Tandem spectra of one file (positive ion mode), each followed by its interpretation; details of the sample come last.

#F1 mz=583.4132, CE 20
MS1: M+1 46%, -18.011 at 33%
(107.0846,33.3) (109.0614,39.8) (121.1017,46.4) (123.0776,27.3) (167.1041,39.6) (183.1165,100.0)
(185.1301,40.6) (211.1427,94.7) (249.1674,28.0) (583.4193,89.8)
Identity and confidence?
Ion formula probably C40H55O3+. Some main peaks are unassigned, so the spectrum may be mixed. RT = 2.5 min

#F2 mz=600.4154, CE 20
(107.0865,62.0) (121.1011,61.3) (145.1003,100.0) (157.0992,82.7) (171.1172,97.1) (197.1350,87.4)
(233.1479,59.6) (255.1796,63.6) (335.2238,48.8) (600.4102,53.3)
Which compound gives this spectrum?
Low-mass fragments fit 107.0865 C8H11+. RT = 2.6 min

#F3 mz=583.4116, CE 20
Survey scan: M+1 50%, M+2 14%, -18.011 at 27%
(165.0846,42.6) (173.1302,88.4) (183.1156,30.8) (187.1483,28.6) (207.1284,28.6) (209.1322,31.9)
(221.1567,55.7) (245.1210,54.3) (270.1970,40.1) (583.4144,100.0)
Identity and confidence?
Ion formula C40H55O3+; adduct and structure open. This scan alone may not settle the call. Some main peaks are unassigned, so the spectrum may be mixed. RT = 2.5 min

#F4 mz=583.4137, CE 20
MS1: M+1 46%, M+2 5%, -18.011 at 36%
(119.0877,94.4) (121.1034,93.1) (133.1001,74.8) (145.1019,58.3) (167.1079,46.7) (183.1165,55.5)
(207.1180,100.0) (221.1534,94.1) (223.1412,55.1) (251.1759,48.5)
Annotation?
Ion formula probably C40H55O3+. Some main peaks are unassigned, so the spectrum may be mixed. RT = 2.5 min

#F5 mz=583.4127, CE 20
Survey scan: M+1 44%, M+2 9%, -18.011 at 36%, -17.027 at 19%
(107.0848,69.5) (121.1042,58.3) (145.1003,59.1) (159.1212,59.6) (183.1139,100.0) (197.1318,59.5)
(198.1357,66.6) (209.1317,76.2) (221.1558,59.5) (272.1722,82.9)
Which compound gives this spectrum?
Ion formula probably C40H55O3+. Some main peaks are unassigned, so the spectrum may be mixed. RT = 2.5 min

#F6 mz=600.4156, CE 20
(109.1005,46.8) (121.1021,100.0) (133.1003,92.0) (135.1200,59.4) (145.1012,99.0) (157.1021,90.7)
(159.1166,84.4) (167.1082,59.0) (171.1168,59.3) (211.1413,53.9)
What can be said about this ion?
Low-mass fragments fit 121.1021 C9H13+. RT = 2.5 min

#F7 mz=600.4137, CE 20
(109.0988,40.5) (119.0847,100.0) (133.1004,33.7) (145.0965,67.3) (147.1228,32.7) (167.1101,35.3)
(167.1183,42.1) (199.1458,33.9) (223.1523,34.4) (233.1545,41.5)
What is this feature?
Unassigned. RT = 2.6 min

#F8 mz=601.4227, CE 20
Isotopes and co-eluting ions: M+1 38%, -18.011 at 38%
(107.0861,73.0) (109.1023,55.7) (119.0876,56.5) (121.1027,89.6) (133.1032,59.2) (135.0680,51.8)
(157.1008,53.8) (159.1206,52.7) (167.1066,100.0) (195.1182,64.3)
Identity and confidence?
Ion formula probably C40H57O4+. Some main peaks are unassigned, so the spectrum may be mixed. RT = 2.5 min

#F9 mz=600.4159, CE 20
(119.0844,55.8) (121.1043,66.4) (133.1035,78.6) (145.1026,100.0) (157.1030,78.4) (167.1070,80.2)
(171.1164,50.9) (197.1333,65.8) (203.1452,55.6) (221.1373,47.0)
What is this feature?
Not annotated. RT = 2.6 min

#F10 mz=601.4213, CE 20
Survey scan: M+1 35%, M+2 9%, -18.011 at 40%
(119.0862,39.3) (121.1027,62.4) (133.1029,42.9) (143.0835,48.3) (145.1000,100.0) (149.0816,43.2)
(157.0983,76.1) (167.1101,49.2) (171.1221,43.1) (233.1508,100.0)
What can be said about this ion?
Ion formula C40H57O4+; adduct and structure open. This scan alone may not settle the call. Some main peaks are unassigned, so the spectrum may be mixed. RT = 2.5 min

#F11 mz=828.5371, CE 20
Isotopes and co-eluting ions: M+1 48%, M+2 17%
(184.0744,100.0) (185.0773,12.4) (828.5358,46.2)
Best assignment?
Ion formula probably C44H79NO11P+. This scan alone may not settle the call. (p = 0.72). RT = 2.6 min.
Possible structures for C44H78NO11P [M+H]+ (probability): CCCCCC=CCC1C(=CC2OC2CCCC(=O)OC(COC(=O)CCCCCCCCCCCCCCC)COP(=O)([O-])OCC[N+](C)(C)C)C(=O)CC1O (29%); something else (71%)

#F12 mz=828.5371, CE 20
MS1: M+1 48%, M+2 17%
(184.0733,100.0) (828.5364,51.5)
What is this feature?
Ion formula probably C44H79NO11P+. This scan alone may not settle the call. (p = 0.72). RT = 2.6 min.
Annotated peaks: 828.5364 C44H79NO11P+ precursor; 184.0733 C5H15NO4P+
Possible structures for C44H78NO11P [M+H]+ (probability): CCCCCC=CCC1C(=CC2OC2CCCC(=O)OC(COC(=O)CCCCCCCCCCCCCCC)COP(=O)([O-])OCC[N+](C)(C)C)C(=O)CC1O (29%); something else (71%)

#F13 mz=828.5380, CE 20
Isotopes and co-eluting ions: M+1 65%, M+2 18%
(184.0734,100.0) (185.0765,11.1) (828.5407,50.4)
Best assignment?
Ion formula probably C44H79NO11P+. (p = 0.54). RT = 2.6 min.
Annotated peaks: 828.5407 C44H79NO11P+ precursor; 184.0734 C5H15NO4P+
Possible structures for C44H78NO11P [M+H]+ (probability): CCCCCC=CCC1C(=CC2OC2CCCC(=O)OC(COC(=O)CCCCCCCCCCCCCCC)COP(=O)([O-])OCC[N+](C)(C)C)C(=O)CC1O (30%); something else (70%)

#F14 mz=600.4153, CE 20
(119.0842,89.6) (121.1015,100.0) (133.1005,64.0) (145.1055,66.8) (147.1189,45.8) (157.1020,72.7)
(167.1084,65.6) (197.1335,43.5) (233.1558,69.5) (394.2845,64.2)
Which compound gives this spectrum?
Low-mass fragments fit 121.1015 C9H13+. RT = 2.5 min

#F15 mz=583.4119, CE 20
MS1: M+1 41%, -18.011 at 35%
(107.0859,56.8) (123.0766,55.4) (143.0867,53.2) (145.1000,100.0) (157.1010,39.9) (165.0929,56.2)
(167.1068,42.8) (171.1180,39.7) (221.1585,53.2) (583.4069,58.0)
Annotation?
Low-mass fragments fit 107.0859 C8H11+. RT = 2.6 min

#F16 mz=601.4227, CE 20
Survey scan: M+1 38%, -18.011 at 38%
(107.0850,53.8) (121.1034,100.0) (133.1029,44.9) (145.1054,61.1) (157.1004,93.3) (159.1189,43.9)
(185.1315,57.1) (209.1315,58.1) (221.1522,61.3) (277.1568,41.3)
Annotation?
Ion formula C40H57O4+; adduct and structure open. Class: Prenol lipids. (p = 0.92). RT = 2.5 min.
Annotated peaks: 277.1568 C20H21O+; 221.1522 C14H21O2+; 209.1315 C16H17+; 185.1315 C14H17+; 157.1004 C12H13+; 133.1029 C10H13+; 107.0850 C8H11+

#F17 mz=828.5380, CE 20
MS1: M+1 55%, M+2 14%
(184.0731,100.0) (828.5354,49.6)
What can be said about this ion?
Ion formula probably C44H79NO11P+. This scan alone may not settle the call. (p = 0.72). RT = 2.6 min.
Annotated peaks: 828.5354 C44H79NO11P+ precursor; 184.0731 C5H15NO4P+
Possible structures for C44H78NO11P [M+H]+ (probability): CCCCCC=CCC1C(=CC2OC2CCCC(=O)OC(COC(=O)CCCCCCCCCCCCCCC)COP(=O)([O-])OCC[N+](C)(C)C)C(=O)CC1O (29%); something else (71%)

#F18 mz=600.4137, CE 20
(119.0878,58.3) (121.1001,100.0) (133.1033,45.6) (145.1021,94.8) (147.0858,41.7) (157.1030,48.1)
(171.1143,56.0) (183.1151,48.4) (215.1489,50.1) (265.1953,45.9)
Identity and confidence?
Unassigned. RT = 2.6 min

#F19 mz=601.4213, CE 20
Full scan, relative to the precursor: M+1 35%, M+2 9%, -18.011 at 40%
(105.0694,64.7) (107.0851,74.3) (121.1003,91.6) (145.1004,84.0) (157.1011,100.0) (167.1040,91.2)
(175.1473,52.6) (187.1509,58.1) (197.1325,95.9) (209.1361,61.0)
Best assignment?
Ion formula probably C40H57O4+. Class: Prenol lipids. (p = 0.86). RT = 2.5 min.
Annotated peaks: 197.1325 C15H17+; 175.1473 C13H19+; 157.1011 C12H13+; 145.1004 C11H13+; 121.1003 C9H13+; 107.0851 C8H11+; 105.0694 C8H9+
Possible structures for C40H56O4 [M+H]+ (probability): 9'-cis-neoxanthin, CC(C=C=C1C(C)(C)CC(O)CC1(C)O)=CC=CC(C)=CC=CC=C(C)C=CC=C(C)C=CC12OC1(C)CC(O)CC2(C)C (13%); something else (87%)

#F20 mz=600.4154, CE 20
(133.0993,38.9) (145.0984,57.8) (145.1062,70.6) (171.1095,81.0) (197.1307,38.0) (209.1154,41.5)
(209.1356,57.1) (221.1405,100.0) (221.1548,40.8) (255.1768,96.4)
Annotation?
No confident match or formula. RT = 2.6 min

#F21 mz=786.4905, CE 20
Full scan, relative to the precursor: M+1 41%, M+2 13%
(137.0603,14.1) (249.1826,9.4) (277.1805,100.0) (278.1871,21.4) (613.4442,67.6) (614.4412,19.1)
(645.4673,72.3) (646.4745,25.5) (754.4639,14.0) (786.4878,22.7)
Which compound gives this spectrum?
Ion formula probably C41H73NO11P+. (p = 0.51). RT = 2.6 min.
Annotated peaks: 786.4878 C41H73NO11P+ precursor; 754.4639 C40H69NO10P+; 278.1871 C13H29NO3P+; 277.1805 C17H25O3+; 249.1826 C16H25O2+; 137.0603 C8H9O2+
Possible structures for C41H72NO11P [M+H]+ (probability): CCCCCC=CCC=CCCCCCCCC(=O)OC(COC(=O)CC=CCC1C(O)CC(O)C1C=CC(O)CCCCC)COP(=O)(O)OCCN (6%); CCCCCCC=CCCCCCCCC(=O)OCC(COP(=O)(O)OCCN)OC(=O)CCCC=CCC1C(O)CC(=O)C1C=CC(O)CCCCC (4%); CCCCCC=CCC=CCCCCCCCC(=O)OCC(COP(=O)(O)OCCN)OC(=O)CC=CCC1C(O)CC(O)C1C=CC(O)CCCCC (4%); CCC=CCC(O)C=CC1C2CC(OO2)C1CC=CCCCC(=O)OC(COC(=O)CCCCCCCCCCCCCCC)COP(=O)(O)OCCN (4%); something else (82%)

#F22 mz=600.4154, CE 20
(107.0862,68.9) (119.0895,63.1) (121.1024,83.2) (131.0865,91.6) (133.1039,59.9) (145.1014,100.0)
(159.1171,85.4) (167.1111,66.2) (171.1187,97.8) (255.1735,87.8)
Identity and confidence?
Low-mass fragments fit 121.1024 C9H13+, 107.0862 C8H11+. RT = 2.6 min

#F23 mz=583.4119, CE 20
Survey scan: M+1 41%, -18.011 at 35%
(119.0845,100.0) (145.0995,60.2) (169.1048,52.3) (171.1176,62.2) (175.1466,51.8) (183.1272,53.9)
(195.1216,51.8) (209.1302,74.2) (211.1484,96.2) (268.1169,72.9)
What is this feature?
Ion formula probably C40H55O3+. (p = 0.56). RT = 2.5 min.
Annotated peaks: 211.1484 C16H19+; 209.1302 C16H17+; 175.1466 C13H19+; 171.1176 C13H15+; 145.0995 C11H13+; 119.0845 C9H11+
Possible structures (probability): violaxanthin, CC(C=CC=C(C)C=CC12OC1(C)CC(O)CC2(C)C)=CC=CC=C(C)C=CC=C(C)C=CC12OC1(C)CC(O)CC2(C)C as [M+H-H2O]+ (25%); Adonixanthin, CC(C=CC=C(C)C=CC1=C(C)CC(O)CC1(C)C)=CC=CC=C(C)C=CC=C(C)C=CC1=C(C)C(=O)C(O)CC1(C)C as [M+H]+ (4%); something else (71%)

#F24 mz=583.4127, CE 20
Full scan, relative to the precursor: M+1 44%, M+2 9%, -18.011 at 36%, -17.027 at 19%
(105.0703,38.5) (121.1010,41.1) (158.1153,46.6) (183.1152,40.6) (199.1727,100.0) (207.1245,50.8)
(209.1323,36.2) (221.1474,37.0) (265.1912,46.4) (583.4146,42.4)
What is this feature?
Ion formula probably C40H55O3+. Some main peaks are unassigned, so the spectrum may be mixed. RT = 2.5 min

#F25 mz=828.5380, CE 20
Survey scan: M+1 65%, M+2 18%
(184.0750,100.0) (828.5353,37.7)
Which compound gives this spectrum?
Ion formula probably C44H79NO11P+. (p = 0.63). RT = 2.6 min.
Possible structures for C44H78NO11P [M+H]+ (probability): CCCCCC=CCC1C(=CC2OC2CCCC(=O)OC(COC(=O)CCCCCCCCCCCCCCC)COP(=O)([O-])OCC[N+](C)(C)C)C(=O)CC1O (42%); something else (58%)

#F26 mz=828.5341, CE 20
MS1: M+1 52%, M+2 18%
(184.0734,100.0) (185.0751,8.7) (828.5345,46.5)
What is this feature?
Likely formula C44H78NO11P ([M+H]+, ion C44H79NO11P+). Class: Glycerophospholipids. (p = 0.75). RT = 2.6 min.
Annotated peaks: 828.5345 C44H79NO11P+ precursor; 184.0734 C5H15NO4P+
Possible structures for C44H78NO11P [M+H]+ (probability): CCCCCC=CCC1C(=CC2OC2CCCC(=O)OC(COC(=O)CCCCCCCCCCCCCCC)COP(=O)([O-])OCC[N+](C)(C)C)C(=O)CC1O (41%); CCCCCCC=CCCCCCCCC(=O)OCC(COP(=O)([O-])OCC[N+](C)(C)C)OC(=O)CCCC=CCC1C(=O)CC(O)C1C=CC(O)CCCCC (3%); something else (56%)

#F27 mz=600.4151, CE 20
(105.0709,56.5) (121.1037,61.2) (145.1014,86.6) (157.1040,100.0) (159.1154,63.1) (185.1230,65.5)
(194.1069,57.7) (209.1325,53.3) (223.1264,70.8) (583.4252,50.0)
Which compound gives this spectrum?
Not annotated. RT = 2.6 min

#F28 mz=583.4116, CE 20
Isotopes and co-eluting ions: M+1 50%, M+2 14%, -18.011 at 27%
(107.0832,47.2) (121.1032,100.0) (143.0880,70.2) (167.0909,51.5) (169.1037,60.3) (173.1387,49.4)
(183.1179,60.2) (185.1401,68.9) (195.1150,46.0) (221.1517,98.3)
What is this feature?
Ion formula C40H55O3+; adduct and structure open. This scan alone may not settle the call. Some main peaks are unassigned, so the spectrum may be mixed. RT = 2.5 min

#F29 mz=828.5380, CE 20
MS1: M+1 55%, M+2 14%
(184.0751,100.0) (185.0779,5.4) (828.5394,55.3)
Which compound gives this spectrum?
Ion formula probably C44H79NO11P+. (p = 0.54). RT = 2.6 min.
Possible structures for C44H78NO11P [M+H]+ (probability): CCCCCC=CCC1C(=CC2OC2CCCC(=O)OC(COC(=O)CCCCCCCCCCCCCCC)COP(=O)([O-])OCC[N+](C)(C)C)C(=O)CC1O (21%); CCCCCCC=CCCCCCCCC(=O)OC(COC(=O)CCCC=CCC1C(=O)CC(O)C1C=CC(O)CCCCC)COP(=O)([O-])OCC[N+](C)(C)C (4%); CCCCCCC=CCCCCCCCC(=O)OCC(COP(=O)([O-])OCC[N+](C)(C)C)OC(=O)CCCC=CCC1C(O)CC(=O)C1C=CC(O)CCCCC (3%); something else (72%)

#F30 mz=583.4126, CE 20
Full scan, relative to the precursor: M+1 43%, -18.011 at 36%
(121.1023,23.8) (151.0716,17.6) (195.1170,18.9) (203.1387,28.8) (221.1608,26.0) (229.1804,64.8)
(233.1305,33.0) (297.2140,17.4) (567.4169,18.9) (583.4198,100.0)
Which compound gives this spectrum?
Ion formula probably C40H55O3+. This scan alone may not settle the call. RT = 2.6 min

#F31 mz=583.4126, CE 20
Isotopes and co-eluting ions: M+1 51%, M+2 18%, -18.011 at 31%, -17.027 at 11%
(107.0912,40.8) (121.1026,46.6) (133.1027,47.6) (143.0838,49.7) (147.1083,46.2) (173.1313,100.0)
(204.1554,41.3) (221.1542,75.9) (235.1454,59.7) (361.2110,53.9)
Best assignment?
Ion formula probably C40H55O3+. (p = 0.56). RT = 2.6 min.
Annotated peaks: 221.1542 C14H21O2+; 173.1313 C13H17+; 143.0838 C11H11+; 133.1027 C10H13+; 121.1026 C9H13+
Possible structures for C40H56O4 [M+H-H2O]+ (probability): violaxanthin, CC(C=CC=C(C)C=CC12OC1(C)CC(O)CC2(C)C)=CC=CC=C(C)C=CC=C(C)C=CC12OC1(C)CC(O)CC2(C)C (25%); something else (75%)

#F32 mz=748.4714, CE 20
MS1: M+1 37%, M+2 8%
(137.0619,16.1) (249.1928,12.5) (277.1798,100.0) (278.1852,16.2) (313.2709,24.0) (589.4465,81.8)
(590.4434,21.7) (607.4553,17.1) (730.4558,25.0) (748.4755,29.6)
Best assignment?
Ion formula probably C38H71NO11P+. (p = 0.59). RT = 2.5 min.
Annotated peaks: 748.4755 C38H71NO11P+ precursor; 607.4553 C36H63O7+; 590.4434 C35H60NO6+; 589.4465 C36H61O6+; 313.2709 C19H37O3+; 277.1798 C17H25O3+

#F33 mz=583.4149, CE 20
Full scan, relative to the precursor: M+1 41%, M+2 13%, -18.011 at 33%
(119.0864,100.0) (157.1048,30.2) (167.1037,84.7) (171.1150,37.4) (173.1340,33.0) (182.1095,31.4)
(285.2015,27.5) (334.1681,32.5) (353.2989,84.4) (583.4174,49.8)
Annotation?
Ion formula probably C40H55O3+. Some main peaks are unassigned, so the spectrum may be mixed. RT = 2.6 min

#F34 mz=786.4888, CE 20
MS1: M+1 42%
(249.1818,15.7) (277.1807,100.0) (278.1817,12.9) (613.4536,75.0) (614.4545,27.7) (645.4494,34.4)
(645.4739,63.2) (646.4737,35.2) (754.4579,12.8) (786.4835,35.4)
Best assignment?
Mass differences fit CH4O to 754.4579, C2H8NO4P to 645.4739. RT = 2.6 min

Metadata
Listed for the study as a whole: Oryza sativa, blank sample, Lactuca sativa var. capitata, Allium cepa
Acquired on: Waters Xevo G2 Q-Tof
Sample: growth med: soil (promix and vermiculite); cultivar: Summer ruge; organism: Lactuca sativa var. crispa; tissue: leaf, stem
Data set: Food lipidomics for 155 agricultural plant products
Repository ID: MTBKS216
